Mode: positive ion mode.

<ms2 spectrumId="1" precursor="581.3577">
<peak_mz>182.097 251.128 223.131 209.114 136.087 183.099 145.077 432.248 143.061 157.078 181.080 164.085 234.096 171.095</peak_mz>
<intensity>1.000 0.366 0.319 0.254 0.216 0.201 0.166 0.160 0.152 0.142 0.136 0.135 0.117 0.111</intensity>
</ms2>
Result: Small ions: 145.077 C9H9N2+, 136.087 C7H10N3+. Elutes at 4.5 min.

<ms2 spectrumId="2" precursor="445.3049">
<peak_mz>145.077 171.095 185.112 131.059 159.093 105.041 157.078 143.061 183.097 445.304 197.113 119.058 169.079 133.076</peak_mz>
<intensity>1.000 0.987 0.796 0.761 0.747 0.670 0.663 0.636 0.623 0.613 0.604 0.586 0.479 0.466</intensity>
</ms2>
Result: Small ions: 133.076 C8H9N2+. Elutes at 4.8 min.

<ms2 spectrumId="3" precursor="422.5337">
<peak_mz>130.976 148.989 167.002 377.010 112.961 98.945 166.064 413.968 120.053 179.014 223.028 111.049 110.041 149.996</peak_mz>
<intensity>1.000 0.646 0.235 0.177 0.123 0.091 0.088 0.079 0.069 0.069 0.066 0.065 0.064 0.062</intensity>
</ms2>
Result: Reads as inorganic or metal-containing ion. Estimated probability 0.80. Elutes at 5.0 min.

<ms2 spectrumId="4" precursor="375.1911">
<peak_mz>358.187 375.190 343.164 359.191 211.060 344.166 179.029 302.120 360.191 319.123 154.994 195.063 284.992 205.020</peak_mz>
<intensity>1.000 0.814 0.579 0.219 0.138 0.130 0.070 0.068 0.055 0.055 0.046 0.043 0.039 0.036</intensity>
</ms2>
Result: Best ion formula, uncertain: C20H27N2O5+. Another ion of the same compound would help confirm this. Elutes at 4.7 min.

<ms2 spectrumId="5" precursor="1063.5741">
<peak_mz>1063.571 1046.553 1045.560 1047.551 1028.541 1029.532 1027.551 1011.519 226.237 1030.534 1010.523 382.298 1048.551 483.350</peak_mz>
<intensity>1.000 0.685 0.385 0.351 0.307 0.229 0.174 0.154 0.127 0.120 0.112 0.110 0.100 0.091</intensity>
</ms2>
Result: Precursor loses H2O to 1045.560, 2 H2O to 1027.551. Elutes at 4.5 min.

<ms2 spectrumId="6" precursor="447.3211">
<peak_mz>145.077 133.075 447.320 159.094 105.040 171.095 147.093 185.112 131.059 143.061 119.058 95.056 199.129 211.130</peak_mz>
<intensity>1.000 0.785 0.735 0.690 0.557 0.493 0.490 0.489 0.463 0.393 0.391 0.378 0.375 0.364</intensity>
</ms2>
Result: Small ions: 143.061 C9H7N2+. Elutes at 5.4 min.

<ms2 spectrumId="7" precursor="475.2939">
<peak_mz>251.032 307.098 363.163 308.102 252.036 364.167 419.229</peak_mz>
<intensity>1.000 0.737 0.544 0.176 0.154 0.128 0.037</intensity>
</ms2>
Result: Best ion formula, uncertain: C26H35N8O+. Another ion of the same compound would help confirm this. Much of the strong signal is not assigned to this ion. Elutes at 5.7 min.

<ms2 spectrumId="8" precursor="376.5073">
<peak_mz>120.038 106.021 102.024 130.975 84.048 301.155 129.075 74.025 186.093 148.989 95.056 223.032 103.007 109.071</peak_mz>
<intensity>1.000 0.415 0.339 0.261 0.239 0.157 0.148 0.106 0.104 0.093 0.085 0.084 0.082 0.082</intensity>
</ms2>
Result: Reads as inorganic or metal-containing ion. A better scan would help confirm this. Estimated probability 0.78. Elutes at 4.5 min.

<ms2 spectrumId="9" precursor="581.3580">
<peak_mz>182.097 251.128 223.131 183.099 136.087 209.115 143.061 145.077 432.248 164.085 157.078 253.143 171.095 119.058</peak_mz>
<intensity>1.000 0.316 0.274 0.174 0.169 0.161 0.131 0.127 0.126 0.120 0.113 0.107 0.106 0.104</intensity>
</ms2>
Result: Small ions: 136.087 C7H10N3+. Elutes at 4.6 min.

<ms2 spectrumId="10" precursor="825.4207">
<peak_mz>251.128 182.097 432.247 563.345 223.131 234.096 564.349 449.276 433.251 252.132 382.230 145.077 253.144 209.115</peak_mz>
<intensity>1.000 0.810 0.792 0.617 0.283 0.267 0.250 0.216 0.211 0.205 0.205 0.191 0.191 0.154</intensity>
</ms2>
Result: Small ions: 145.077 C9H9N2+. Elutes at 4.3 min.

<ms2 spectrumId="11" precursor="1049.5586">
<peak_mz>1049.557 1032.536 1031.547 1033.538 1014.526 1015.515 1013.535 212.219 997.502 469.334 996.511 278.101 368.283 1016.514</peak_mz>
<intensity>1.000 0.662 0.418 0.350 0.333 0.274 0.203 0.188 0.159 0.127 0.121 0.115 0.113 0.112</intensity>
<assignment>"C54H73N12O10+ precursor" "" "C54H71N12O9+ (H2O lost)" "C54H71N11O10+•" "" "C53H67N12O9+ (CH6O lost)" "C54H69N12O8+ (2 H2O lost)" "" "C53H65N12O8+ (CH8O2 lost)" "" "C54H66N11O8+ (2 H2O + NH3 lost)" "C12H14N4O4+•" "C24H36N2O+•" "C54H68N10O10+•"</assignment>
</ms2>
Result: Best ion formula, uncertain: C54H73N12O10+. A better scan would help confirm this. Estimated probability 0.78. Elutes at 4.4 min.

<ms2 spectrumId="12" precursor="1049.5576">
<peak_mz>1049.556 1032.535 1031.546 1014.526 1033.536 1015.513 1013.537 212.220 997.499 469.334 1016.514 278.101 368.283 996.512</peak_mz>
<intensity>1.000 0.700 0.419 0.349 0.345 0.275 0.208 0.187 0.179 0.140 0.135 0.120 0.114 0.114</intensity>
<assignment>"C54H73N12O10+ precursor" "" "C54H71N12O9+ (H2O lost)" "" "" "C53H67N12O9+ (CH6O lost)" "C54H69N12O8+ (2 H2O lost)" "" "" "" "" "C12H14N4O4+•" "C24H36N2O+•" "C54H66N11O8+ (2 H2O + NH3 lost)"</assignment>
</ms2>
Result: Best ion formula, uncertain: C54H73N12O10+. A better scan would help confirm this. Estimated probability 0.78. Elutes at 4.4 min.

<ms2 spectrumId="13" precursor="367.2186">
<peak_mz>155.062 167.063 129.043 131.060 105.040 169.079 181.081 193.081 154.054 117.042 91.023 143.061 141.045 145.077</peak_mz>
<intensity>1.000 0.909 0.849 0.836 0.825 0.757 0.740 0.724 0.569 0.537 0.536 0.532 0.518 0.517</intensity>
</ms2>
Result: Small ions: 143.061 C9H7N2+, 141.045 C9H5N2+. Elutes at 4.3 min.

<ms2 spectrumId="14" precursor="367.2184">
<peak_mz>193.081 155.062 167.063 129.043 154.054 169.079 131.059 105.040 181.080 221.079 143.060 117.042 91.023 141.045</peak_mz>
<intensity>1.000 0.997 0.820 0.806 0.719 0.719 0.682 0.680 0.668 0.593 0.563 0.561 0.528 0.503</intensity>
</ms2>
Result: Formula candidates: C16H36N2O3PS+ 0.16. Small ions: 143.060 C9H7N2+, 141.045 C9H5N2+. Elutes at 4.3 min.

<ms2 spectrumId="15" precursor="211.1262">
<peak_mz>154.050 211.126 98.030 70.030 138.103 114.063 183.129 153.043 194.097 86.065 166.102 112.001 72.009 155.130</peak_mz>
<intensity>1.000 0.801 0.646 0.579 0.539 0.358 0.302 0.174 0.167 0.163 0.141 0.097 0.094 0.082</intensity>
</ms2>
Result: No annotation. Elutes at 4.8 min.

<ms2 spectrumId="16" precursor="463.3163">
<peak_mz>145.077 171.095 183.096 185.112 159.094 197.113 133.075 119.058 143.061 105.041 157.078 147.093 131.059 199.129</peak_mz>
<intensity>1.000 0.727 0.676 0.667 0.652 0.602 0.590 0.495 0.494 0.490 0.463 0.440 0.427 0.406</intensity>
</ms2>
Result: Small ions: 143.061 C9H7N2+. Elutes at 4.7 min.

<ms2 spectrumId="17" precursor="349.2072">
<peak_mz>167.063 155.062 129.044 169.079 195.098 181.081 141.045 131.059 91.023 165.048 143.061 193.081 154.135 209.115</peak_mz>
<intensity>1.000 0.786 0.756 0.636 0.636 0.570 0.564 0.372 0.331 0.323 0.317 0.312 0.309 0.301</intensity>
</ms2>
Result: Small ions: 143.061 C9H7N2+, 141.045 C9H5N2+. Elutes at 4.4 min.

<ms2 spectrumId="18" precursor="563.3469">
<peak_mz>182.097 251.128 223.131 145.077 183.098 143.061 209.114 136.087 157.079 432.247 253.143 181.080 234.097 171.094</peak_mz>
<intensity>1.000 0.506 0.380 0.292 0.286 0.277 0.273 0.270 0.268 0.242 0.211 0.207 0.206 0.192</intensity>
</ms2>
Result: Small ions: 143.061 C9H7N2+, 136.087 C7H10N3+. Elutes at 4.5 min.

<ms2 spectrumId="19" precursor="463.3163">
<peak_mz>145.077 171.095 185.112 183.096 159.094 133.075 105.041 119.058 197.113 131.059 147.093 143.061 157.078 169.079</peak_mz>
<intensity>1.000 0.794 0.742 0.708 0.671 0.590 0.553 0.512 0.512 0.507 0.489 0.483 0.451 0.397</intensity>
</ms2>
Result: Small ions: 143.061 C9H7N2+. Elutes at 4.7 min.

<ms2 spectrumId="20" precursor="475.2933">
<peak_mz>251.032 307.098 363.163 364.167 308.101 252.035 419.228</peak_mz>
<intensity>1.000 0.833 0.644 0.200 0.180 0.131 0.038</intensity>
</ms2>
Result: Best ion formula, uncertain: C26H35N8O+. Another ion of the same compound would help confirm this. Much of the strong signal is not assigned to this ion. Elutes at 5.7 min.

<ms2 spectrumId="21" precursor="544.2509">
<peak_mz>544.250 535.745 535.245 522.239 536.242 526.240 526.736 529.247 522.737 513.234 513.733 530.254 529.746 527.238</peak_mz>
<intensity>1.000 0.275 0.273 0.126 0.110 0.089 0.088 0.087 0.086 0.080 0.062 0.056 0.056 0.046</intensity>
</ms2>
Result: Precursor loses H2O to 526.240. Elutes at 4.4 min.

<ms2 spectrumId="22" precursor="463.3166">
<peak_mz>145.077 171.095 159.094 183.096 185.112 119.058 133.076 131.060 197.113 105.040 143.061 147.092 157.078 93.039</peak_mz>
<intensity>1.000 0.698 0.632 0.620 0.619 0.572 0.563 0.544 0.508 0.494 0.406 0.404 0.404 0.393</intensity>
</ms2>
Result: Small ions: 143.061 C9H7N2+, 133.076 C8H9N2+. Elutes at 4.7 min.

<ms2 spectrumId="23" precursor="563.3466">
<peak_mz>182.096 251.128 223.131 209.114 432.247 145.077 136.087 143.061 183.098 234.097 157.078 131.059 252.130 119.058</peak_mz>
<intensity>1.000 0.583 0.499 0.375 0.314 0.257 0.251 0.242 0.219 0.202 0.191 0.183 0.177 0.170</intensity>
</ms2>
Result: Small ions: 143.061 C9H7N2+, 136.087 C7H10N3+. Elutes at 4.5 min.

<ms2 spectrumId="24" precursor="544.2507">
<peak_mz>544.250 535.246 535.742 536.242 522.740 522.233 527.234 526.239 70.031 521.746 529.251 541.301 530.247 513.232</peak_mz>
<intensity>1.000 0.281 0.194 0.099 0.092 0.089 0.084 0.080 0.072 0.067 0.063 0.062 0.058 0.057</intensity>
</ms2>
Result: Precursor loses H2O to 526.239. Elutes at 4.4 min.

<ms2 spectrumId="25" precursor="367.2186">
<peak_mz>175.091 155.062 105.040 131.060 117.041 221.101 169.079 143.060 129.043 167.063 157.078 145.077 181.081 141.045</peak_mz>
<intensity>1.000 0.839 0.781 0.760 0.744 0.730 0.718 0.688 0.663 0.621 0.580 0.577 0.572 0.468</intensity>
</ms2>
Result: Small ions: 143.060 C9H7N2+, 141.045 C9H5N2+. Elutes at 4.3 min.

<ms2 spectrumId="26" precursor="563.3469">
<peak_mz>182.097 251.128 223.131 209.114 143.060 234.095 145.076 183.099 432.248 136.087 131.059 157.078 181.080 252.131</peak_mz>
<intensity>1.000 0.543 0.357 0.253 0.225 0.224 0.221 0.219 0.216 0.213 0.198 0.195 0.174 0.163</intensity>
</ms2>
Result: Small ions: 145.076 C9H9N2+, 143.060 C9H7N2+, 136.087 C7H10N3+. Elutes at 4.6 min.

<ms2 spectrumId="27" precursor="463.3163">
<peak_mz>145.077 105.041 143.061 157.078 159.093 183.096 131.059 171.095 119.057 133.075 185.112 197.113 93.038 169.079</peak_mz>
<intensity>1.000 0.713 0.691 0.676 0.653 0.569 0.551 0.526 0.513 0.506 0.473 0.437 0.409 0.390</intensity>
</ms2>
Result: Small ions: 143.061 C9H7N2+. Elutes at 4.8 min.

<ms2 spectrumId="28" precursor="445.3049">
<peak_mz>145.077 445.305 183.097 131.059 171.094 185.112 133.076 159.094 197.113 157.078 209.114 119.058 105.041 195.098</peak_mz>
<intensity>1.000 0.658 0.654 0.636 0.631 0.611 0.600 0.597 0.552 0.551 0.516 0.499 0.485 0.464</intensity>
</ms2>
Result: Small ions: 145.077 C9H9N2+, 133.076 C8H9N2+. Elutes at 4.7 min.

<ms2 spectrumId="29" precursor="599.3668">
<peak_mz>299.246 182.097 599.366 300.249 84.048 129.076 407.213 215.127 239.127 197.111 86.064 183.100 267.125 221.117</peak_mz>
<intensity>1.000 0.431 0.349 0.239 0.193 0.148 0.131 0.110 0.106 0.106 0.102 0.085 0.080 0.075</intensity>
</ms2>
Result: Unknown. Elutes at 4.4 min.

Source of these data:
Species: Micrococcus sp.
Mass spectrometer: impact HD
Material: culture extract of skin isolate
Setting: human skin isolate
Extract: SPE HLB, 100% MeOH elution
Medium: TSB
Data set: Human Skin Microbiome Isolates
Accession: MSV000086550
